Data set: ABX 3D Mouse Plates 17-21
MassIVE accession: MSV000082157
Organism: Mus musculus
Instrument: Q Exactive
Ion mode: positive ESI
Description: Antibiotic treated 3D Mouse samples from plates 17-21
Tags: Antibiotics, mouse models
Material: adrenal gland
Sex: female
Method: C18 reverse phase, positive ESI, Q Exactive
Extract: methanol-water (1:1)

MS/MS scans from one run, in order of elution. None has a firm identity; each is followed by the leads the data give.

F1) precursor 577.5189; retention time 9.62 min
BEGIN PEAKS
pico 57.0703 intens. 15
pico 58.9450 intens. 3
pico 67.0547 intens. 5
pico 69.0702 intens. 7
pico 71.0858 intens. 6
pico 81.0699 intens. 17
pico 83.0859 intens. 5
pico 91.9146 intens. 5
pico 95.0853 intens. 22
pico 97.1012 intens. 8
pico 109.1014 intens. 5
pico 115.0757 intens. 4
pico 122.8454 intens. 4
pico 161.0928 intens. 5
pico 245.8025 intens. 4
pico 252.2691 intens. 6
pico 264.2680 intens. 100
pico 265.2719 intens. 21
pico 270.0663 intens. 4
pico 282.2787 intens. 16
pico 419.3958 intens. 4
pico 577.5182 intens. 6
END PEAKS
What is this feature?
Best ion formula, uncertain: C37H69O4+. Some main peaks are unassigned, so the spectrum may be mixed.

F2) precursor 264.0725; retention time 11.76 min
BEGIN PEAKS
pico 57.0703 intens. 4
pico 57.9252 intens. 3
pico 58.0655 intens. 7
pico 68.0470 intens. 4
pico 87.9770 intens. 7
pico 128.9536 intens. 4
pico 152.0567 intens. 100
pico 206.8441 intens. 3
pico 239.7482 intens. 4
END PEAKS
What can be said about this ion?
Low-mass fragments fit 58.0655 C3H8N+.

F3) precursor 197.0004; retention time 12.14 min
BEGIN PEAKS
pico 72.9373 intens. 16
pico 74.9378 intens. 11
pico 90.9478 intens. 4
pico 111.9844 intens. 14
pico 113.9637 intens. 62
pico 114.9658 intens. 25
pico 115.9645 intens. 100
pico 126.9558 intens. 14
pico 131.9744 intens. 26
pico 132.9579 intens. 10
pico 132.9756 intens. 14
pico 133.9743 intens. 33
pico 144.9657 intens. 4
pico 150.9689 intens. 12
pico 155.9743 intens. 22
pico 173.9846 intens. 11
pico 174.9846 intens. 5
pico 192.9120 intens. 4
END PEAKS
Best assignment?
Reads as inorganic or metal-containing ion. Estimated probability 0.80.
